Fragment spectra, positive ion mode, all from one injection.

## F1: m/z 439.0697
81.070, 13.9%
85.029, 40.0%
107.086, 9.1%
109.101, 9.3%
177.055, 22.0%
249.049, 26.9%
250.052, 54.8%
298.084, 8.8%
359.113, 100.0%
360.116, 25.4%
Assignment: Losses from the precursor: SO3 to 359.113. Small ions: 109.101 C8H13+, 107.086 C8H11+, 85.029 C4H5O2+, 81.070 C6H9+. No formula scored well. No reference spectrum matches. Elutes at 3.4 min.

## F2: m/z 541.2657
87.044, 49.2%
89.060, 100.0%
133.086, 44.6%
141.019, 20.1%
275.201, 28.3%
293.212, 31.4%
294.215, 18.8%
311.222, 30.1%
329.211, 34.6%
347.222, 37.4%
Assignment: Small ions: 141.019 C6H5O4+, 133.086 C6H13O3+, 89.060 C4H9O2+, 87.044 C4H7O2+. Often a marker: 133.086 (polyethylene glycol unit), 89.060 (polyethylene glycol unit); isomers are possible. Candidate ion formulas, none certain: C28H37N4O7+ (score 0.09, explains 89%). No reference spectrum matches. Elutes at 3.4 min.

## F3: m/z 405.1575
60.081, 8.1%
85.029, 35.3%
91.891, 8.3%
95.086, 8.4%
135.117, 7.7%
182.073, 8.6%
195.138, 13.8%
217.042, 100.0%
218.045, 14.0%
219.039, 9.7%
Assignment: Small ions: 135.117 C10H15+, 95.086 C7H11+, 85.029 C4H5O2+, 60.081 C3H10N+. Often a marker: 85.029 (the acylcarnitine marker); isomers are possible. No formula scored well. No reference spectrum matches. Elutes at 3.5 min.

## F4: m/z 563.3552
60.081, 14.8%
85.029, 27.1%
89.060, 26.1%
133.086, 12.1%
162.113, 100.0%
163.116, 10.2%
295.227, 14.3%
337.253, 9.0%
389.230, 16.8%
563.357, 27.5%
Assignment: Small ions: 162.113 C7H16NO3+, 133.086 C6H13O3+, 89.060 C4H9O2+, 85.029 C4H5O2+, 60.081 C3H10N+. Often a marker: 89.060 (polyethylene glycol unit), 85.029 (the acylcarnitine marker); isomers are possible. No formula scored well. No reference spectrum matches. Elutes at 3.5 min.

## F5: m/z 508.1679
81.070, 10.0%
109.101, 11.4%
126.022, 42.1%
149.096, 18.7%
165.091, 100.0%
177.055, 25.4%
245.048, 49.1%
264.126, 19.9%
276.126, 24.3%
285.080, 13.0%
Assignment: Ion C21H34NO9S2+, likely [M+H]+ of C21H33NO9S2; structure open. Elutes at 3.5 min.
Peak formulas, by exact mass: 285.080 C13H17O5S+; 276.126 C12H22NO4S+; 264.126 C11H22NO4S+; 245.048 C10H13O5S+; 177.055 C10H9O3+; 165.091 C10H13O2+; 149.096 C10H13O+; 126.022 C2H8NO3S+; 109.101 C8H13+; 81.070 C6H9+
Ranked candidates for C21H33NO9S2 [M+H]+: Cc1c(C)c2c(c(C)c1OS(=O)(=O)O)CCC(C)(CCCC(C)C(=O)NCCS(=O)(=O)O)O2 (in silico) 0.17; CC(=CCc1c(C)c(OS(=O)(=O)O)c(C)c(C)c1O)CCCC(C)C(=O)NCCS(=O)(=O)O (in silico) 0.03; not listed 0.80

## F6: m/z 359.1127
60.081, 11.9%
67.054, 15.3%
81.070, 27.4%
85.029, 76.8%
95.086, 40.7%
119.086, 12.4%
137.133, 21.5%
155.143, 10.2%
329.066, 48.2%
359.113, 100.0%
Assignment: Ion formula probably C19H19O7+. Elutes at 3.6 min.
Peak formulas, by exact mass: 359.113 precursor; 329.066 C17H13O7+ loss of C2H6; 119.086 C9H11+; 95.086 C7H11+; 85.029 C4H5O2+; 81.070 C6H9+; 67.054 C5H7+

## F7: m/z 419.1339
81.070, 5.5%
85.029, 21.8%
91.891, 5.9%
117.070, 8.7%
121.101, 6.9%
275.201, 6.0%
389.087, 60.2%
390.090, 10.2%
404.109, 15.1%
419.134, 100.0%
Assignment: Ion C21H23O9+, likely [M+H]+ of C21H22O9; structure open. Elutes at 3.6 min.
Peak formulas, by exact mass: 419.134 precursor; 389.087 C19H17O9+ loss of C2H6; 121.101 C9H13+; 117.070 C9H9+; 85.029 C4H5O2+; 81.070 C6H9+
Ranked candidates for C21H22O9 [M+H]+: Natsudaidain, COc1ccc(-c2oc3c(OC)c(OC)c(OC)c(OC)c3c(=O)c2O)cc1OC 0.19; COc1ccc(-c2oc3c(OC)c(OC)c(OC)c(O)c3c(=O)c2OC)cc1OC 0.06; Gardenin A, COc1cc(-c2cc(=O)c3c(O)c(OC)c(OC)c(OC)c3o2)cc(OC)c1OC 0.06; not listed 0.69

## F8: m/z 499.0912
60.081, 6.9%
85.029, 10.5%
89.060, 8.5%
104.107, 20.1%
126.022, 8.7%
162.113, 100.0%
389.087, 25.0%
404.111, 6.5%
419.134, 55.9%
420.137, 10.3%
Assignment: Losses from the precursor: SO3 to 419.134. Small ions: 162.113 C7H16NO3+, 104.107 C5H14NO+, 89.060 C4H9O2+, 85.029 C4H5O2+, 60.081 C3H10N+. Often a marker: 104.107 (choline); isomers are possible. No formula scored well. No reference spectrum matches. Elutes at 3.7 min.

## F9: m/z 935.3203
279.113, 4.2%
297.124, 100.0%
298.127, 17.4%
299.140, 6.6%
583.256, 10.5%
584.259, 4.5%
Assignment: Ion C45H51N4O18+, likely [M+H]+ of C45H50N4O18; structure open. Likely class: Tetrapyrroles and derivatives. Elutes at 3.7 min.
Peak formulas, by exact mass: 299.140 C17H19N2O3+; 297.124 C17H17N2O3+; 279.113 C17H15N2O2+

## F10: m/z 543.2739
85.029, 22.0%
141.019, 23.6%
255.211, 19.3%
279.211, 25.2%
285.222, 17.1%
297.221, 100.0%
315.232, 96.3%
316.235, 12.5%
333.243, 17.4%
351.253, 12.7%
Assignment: Candidate ion formulas, none certain: C26H43N2O8S+ (score 0.52, explains 96%); C34H39O6+ (score 0.46, explains 92%). Under C26H43N2O8S+: fragment formulas: 351.253 C21H35O4+, 333.243 C21H33O3+, 315.232 C21H31O2+, 297.221 C21H29O+, 285.222 C20H29O+, 255.211 C19H27+, 141.019 C6H5O4+, 85.029 C4H5O2+. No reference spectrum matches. Elutes at 3.7 min.

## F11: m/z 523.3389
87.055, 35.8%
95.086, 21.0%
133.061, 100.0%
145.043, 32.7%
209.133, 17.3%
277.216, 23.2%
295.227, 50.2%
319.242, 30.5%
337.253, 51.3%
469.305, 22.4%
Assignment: Ion C28H47N2O7+, likely [M+H]+ of C28H46N2O7; structure open. Likely class: Steroids and steroid derivatives. Elutes at 3.7 min.
Peak formulas, by exact mass: 469.305 C28H41N2O4+ loss of 3 H2O; 295.227 C18H31O3+; 277.216 C18H29O2+; 209.133 C16H17+; 133.061 C4H9N2O3+; 95.086 C7H11+; 87.055 C3H7N2O+

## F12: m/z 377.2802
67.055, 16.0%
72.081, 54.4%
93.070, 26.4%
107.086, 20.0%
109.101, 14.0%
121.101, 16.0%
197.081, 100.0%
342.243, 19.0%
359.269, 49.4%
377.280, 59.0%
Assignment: Ion formula probably C22H37N2O3+. Elutes at 3.8 min.
Peak formulas, by exact mass: 377.280 precursor; 359.269 C22H35N2O2+ loss of H2O; 342.243 C22H32NO2+ loss of H2O + NH3; 121.101 C9H13+; 109.101 C8H13+; 107.086 C8H11+; 93.070 C7H9+; 72.081 C4H10N+; 67.055 C5H7+

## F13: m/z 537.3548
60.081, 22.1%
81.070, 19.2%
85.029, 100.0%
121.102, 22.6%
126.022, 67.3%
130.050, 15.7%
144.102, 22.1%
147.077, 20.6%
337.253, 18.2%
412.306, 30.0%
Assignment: Small ions: 147.077 C5H11N2O3+, 144.102 C7H14NO2+, 130.050 C5H8NO3+, 121.102 C9H13+, 85.029 C4H5O2+, 81.070 C6H9+, 60.081 C3H10N+. Often a marker: 85.029 (the acylcarnitine marker); isomers are possible. No formula scored well. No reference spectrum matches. Elutes at 3.8 min.

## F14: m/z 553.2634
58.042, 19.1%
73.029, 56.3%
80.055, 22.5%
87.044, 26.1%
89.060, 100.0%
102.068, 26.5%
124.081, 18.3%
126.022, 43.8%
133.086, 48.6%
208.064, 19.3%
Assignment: Small ions: 133.086 C6H13O3+, 89.060 C4H9O2+, 87.044 C4H7O2+, 73.029 C3H5O2+. Often a marker: 133.086 (polyethylene glycol unit), 89.060 (polyethylene glycol unit); isomers are possible. No formula scored well. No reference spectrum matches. Elutes at 3.8 min.

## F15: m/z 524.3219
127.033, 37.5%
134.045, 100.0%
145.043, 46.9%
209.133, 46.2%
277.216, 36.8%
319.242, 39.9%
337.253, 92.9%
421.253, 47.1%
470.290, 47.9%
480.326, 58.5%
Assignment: Likely Asp-CA, CC(CCC(=O)NC(CC(=O)O)C(=O)O)C1CCC2C3C(O)CC4CC(O)CCC4(C)C3CC(O)C12C or a close isomer (C28H45NO8, [M+H]+). Likely class: Steroids and steroid derivatives. Elutes at 3.8 min.
Peak formulas, by exact mass: 470.290 C28H40NO5+ loss of 3 H2O; 277.216 C18H29O2+; 209.133 C16H17+; 134.045 C4H8NO4+
Ranked candidates for C28H45NO8 [M+H]+: Asp-CA, CC(CCC(=O)NC(CC(=O)O)C(=O)O)C1CCC2C3C(O)CC4CC(O)CCC4(C)C3CC(O)C12C 0.19; not listed 0.81

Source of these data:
Sample origin: Homo sapiens
Mass spectrometer: Q Exactive
Study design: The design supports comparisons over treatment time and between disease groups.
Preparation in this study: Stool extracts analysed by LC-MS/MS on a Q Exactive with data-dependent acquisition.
Run details: material: feces; clinical group: Crohn's disease; time: week 14
Title: Untargeted Metabolomics Samples UCSD
